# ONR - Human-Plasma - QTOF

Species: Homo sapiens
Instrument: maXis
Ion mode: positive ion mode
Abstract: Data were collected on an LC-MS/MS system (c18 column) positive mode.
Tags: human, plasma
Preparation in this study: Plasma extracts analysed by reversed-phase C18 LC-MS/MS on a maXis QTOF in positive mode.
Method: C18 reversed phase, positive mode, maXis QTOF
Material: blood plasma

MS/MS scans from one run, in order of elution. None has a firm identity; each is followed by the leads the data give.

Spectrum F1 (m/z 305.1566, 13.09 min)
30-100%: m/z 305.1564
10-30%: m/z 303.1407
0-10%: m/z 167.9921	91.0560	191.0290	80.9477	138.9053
Ranked ion formulas (unconfirmed): C18H25O2S+ 0.08.

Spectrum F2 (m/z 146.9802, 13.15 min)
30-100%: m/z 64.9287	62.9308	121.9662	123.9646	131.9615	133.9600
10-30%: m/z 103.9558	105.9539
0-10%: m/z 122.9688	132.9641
Reads as inorganic or metal-containing ion. (p = 0.80)

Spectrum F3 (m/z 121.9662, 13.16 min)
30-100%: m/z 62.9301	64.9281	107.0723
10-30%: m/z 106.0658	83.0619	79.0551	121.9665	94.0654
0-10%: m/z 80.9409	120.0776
Reads as inorganic or metal-containing ion. (p = 0.80)

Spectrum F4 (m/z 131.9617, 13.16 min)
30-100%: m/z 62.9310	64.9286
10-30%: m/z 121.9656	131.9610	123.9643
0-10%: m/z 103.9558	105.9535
Reads as inorganic or metal-containing ion. (p = 0.80)

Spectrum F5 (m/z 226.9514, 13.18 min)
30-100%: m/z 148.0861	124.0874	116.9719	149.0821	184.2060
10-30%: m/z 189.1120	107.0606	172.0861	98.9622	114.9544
Reads as inorganic or metal-containing ion. A better scan would help confirm this. (p = 0.78)

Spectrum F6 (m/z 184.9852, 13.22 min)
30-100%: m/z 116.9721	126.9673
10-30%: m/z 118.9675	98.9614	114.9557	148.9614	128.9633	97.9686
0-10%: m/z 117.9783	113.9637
Reads as inorganic or metal-containing ion. (p = 0.80)

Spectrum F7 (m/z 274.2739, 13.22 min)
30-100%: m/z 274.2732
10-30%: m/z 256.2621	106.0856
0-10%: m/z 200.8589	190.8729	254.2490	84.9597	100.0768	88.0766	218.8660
Ion C16H36NO2+, likely [M+H]+ of C16H35NO2; structure open.

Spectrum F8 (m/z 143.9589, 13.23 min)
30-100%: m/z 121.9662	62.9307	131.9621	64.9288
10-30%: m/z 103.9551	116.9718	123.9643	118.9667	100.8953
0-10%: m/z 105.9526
Reads as inorganic or metal-containing ion. (p = 0.80)

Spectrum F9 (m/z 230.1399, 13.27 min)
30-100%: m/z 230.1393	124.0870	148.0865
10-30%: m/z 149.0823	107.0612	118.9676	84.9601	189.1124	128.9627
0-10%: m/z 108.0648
Tentative composition C12H16N5+. A better scan would help confirm this. (p = 0.88).
Fragment ions: 230.1393 precursor; 149.0823 C7H9N4+ (loss of C5H7N); 148.0865 C8H10N3+ (loss of C4H6N2); 124.0870 C6H10N3+; 107.0612 C6H7N2+

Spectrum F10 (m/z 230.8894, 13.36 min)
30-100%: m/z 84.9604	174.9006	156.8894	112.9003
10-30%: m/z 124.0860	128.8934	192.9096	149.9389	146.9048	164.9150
Reads as inorganic or metal-containing ion. (p = 0.80)

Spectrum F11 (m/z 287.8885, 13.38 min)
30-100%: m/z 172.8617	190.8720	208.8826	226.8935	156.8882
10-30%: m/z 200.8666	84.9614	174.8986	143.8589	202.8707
Reads as inorganic or metal-containing ion. (p = 0.80)

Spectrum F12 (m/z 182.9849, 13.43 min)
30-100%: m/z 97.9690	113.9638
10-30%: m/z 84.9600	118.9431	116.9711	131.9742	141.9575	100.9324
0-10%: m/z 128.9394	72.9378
Reads as inorganic or metal-containing ion. (p = 0.80)

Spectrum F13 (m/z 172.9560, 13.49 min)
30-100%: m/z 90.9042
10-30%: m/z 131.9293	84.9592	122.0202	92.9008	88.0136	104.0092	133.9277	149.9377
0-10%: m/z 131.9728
Reads as inorganic or metal-containing ion. (p = 0.80)
